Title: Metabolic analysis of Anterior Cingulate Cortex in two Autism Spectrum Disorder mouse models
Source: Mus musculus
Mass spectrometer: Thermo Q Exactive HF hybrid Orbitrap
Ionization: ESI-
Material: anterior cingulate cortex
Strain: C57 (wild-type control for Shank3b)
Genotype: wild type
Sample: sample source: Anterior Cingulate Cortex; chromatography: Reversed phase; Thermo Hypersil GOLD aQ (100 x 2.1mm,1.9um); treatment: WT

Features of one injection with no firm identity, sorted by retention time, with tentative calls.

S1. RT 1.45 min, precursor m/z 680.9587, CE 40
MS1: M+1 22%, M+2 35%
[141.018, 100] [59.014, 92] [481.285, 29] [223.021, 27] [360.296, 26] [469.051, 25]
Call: Likely salt cluster ion: C14H24O18PNa4K2-. Confidence 0.81.

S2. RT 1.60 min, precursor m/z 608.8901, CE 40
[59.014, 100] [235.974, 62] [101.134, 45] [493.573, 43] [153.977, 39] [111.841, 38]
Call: Likely inorganic or metal-containing ion. Confidence 0.65.

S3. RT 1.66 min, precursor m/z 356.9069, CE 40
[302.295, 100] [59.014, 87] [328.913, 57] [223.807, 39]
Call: Ion formula probably C9H3Cl2O11-.

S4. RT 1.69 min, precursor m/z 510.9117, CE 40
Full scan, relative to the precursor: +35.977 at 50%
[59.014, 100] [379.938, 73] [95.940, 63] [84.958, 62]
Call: Likely inorganic or metal-containing ion. Confidence 0.65.

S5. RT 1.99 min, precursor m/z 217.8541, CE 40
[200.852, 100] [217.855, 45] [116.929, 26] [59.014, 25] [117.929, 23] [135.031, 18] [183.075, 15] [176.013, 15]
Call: Likely inorganic or metal-containing ion. Confidence 0.80.

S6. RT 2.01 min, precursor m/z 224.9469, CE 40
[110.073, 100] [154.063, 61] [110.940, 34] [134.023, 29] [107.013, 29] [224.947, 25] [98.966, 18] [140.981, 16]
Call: Formula: undetermined. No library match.

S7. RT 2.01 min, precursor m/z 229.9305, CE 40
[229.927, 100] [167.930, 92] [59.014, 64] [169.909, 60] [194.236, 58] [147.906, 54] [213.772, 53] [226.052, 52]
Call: Likely inorganic or metal-containing ion. This scan alone may not settle the call. Confidence 0.78.

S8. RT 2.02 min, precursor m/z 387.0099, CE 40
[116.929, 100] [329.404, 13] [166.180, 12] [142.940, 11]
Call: Likely inorganic or metal-containing ion. Confidence 0.65.

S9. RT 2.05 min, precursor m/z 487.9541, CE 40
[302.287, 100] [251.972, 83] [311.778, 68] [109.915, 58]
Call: Likely inorganic or metal-containing ion. Confidence 0.65.

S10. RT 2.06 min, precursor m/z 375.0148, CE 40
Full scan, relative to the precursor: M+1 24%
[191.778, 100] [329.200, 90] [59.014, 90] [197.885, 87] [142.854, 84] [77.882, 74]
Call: Likely inorganic or metal-containing ion. Confidence 0.65.

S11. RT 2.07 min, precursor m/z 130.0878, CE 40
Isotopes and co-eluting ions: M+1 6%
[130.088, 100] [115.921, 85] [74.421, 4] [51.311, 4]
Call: Composition C6H12NO2-; not identified further. This scan alone may not settle the call.

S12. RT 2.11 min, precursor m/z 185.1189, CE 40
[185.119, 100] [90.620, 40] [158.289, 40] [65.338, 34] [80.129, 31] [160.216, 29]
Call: Ion formula probably C10H17O3-. This scan alone may not settle the call. The spectrum may be mixed.

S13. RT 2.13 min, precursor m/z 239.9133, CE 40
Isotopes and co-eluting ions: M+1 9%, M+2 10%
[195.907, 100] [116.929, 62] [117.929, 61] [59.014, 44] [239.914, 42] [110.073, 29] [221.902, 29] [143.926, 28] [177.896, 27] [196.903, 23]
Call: Likely inorganic or metal-containing ion. Confidence 0.80.

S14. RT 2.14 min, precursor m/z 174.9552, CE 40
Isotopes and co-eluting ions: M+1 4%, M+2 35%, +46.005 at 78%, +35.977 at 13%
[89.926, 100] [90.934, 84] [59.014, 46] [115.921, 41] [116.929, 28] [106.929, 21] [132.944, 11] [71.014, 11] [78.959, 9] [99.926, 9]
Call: Likely inorganic or metal-containing ion. Confidence 0.80.

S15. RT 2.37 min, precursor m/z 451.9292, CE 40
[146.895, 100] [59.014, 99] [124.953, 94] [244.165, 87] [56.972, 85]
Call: Likely inorganic or metal-containing ion. Confidence 0.65.
